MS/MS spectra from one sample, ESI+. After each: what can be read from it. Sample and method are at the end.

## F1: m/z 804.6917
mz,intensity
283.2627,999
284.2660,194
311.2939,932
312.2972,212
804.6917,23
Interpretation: Likely CCCCCCCCCCCCCCCCCC(=O)OCCOCCOCCOCCOCCOCCOC(=O)CCCCCCCCCCCCCCC or a close isomer (C46H90O9, [M+NH4]+). It comes off at 7.2 min.
Ranked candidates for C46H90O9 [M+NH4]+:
0.73 CCCCCCCCCCCCCCCCCC(=O)OCCOCCOCCOCCOCCOCCOC(=O)CCCCCCCCCCCCCCC
0.27 not listed

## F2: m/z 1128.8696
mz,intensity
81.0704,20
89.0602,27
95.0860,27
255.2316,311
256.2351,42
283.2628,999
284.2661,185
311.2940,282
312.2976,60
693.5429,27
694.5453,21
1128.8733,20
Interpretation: Tentative composition C60H122NO17+. It comes off at 7.2 min.
Ranked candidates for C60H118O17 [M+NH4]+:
0.14 CCCCCCCCCCCCCCCC(=O)OCCOCCOCCOCCOCCOCCOCCOCCOCCOCCOCCOCCOCCOCCOC(=O)CCCCCCCCCCCCCCC (in silico)
0.86 not listed

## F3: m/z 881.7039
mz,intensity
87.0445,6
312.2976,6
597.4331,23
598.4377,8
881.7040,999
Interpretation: Tentative composition C50H98NaO10+. A better scan would help confirm this. It comes off at 7.2 min.
Ranked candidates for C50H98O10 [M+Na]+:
0.28 CCCCCCCCCCCCCCCCCC(=O)OCCOCCOCCOCCOCCOCCOCCOC(=O)CCCCCCCCCCCCCCCCC
0.03 CCCCCCCCCCCCCCCCCC(=O)OCC(COCCOCCOCCOCCOCCOC)OC(=O)CCCCCCCCCCCCCCCCC
0.69 not listed

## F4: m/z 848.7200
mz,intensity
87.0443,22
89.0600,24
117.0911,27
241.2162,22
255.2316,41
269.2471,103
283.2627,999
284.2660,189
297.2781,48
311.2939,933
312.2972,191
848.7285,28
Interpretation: Likely CCCCCCCCCCCCCCCCCC(=O)OCCOCCOCCOCCOCCOCCOCCOC(=O)CCCCCCCCCCCCCCC or a close isomer (C48H94O10, [M+NH4]+). Class: Glycerolipids. It comes off at 7.1 min.
Ranked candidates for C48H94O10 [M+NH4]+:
0.74 CCCCCCCCCCCCCCCCCC(=O)OCCOCCOCCOCCOCCOCCOCCOC(=O)CCCCCCCCCCCCCCC
0.26 not listed

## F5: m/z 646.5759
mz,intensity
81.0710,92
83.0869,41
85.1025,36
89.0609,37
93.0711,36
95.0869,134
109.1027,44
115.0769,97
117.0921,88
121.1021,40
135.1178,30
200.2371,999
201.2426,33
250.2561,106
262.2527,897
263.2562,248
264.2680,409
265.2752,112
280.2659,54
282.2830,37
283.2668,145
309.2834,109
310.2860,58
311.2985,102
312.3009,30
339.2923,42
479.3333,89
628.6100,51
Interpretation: Ranked ion formulas (unconfirmed): C41H76NO4+ 0.62. Assuming C41H76NO4+: assigned ions: 262.2527 C18H32N+, 200.2371 C13H30N+. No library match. It comes off at 7.1 min.

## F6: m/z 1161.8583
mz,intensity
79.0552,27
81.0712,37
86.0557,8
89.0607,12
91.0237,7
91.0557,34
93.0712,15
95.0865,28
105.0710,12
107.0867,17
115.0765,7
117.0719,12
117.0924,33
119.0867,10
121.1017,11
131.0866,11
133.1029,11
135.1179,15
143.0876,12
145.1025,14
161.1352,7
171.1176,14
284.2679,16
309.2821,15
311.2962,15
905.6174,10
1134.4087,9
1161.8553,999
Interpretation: Fragments with one fitting formula: 171.1176 C13H15+, 135.1179 C10H15+, 131.0866 C10H11+, 95.0865 C7H11+, 89.0607 C4H9O2+, 79.0552 C6H7+. Possible markers: 89.0607 (polyethylene glycol unit). No formula scored well. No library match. It comes off at 7.2 min.

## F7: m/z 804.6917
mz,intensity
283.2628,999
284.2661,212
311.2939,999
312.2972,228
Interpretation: Assigned ions: 311.2939 C20H39O2+, 283.2628 C18H35O2+. Likely CCCCCCCCCCCCCCCCCC(=O)OCCOCCOCCOCCOCCOCCOC(=O)CCCCCCCCCCCCCCC or a close isomer (C46H90O9, [M+NH4]+). It comes off at 7.1 min.
Ranked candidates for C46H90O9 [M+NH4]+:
0.73 CCCCCCCCCCCCCCCCCC(=O)OCCOCCOCCOCCOCCOCCOC(=O)CCCCCCCCCCCCCCC
0.27 not listed

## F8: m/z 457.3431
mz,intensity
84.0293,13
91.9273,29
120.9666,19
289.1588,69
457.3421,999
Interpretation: Tentative composition C24H51NaO4P+. A better scan would help confirm this. It comes off at 7.2 min.

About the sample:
Sample origin: Homo sapiens
Acquired on: Q Exactive
Preparation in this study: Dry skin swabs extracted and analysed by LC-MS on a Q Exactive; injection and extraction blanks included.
Sample metadata: clinical group: post rupture; material: skin swab, left hip (dry swab); time: 14 days since placement
Title: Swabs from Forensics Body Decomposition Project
Keywords: Corpse, Swab, Decomposition
Accession: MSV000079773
